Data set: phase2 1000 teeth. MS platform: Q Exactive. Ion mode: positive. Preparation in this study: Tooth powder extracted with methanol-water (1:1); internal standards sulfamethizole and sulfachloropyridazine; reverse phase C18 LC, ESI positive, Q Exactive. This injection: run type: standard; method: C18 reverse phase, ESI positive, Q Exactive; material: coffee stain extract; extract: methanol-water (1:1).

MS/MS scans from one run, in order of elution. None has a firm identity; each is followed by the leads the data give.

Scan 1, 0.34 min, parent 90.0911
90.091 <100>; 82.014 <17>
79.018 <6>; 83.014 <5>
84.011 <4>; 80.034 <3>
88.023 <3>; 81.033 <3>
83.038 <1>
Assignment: Tentative composition C4H12NO+.

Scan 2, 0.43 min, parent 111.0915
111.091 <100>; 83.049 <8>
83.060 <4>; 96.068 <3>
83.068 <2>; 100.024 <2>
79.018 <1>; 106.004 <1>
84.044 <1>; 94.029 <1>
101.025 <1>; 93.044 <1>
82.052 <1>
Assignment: Composition C6H11N2+; not identified further.

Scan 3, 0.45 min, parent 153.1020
153.102 <100> <C8H13N2O+ (precursor)>; 135.091 <28> <C8H11N2+ (H2O lost)>
82.037 <13>; 81.034 <12> <C5H5O+ (C3H8N2 lost)>
123.091 <6> <C7H11N2+ (CH2O lost)>; 130.016 <5>
125.071 <3> <C6H9N2O+ (C2H4 lost)>; 102.022 <3>
133.076 <3>; 122.084 <2>
95.060 <2> <C5H7N2+ (C3H6O lost)>; 83.060 <2> <C4H7N2+ (C4H6O lost)>
107.001 <1>; 94.065 <1> <C6H8N+ (C2H5NO lost)>
109.076 <1> <C6H9N2+ (C2H4O lost)>; 96.068 <1>
107.060 <1> <C6H7N2+ (C2H6O lost)>; 125.079 <1>
135.055 <1>; 111.092 <1>
120.068 <1>; 120.032 <1>
125.060 <1>; 111.044 <1>
148.027 <1>; 110.055 <1>
96.044 <1>; 107.049 <1>
Assignment: Ion C8H13N2O+, likely [M+H]+ of C8H12N2O; structure open. Confidence 0.83.
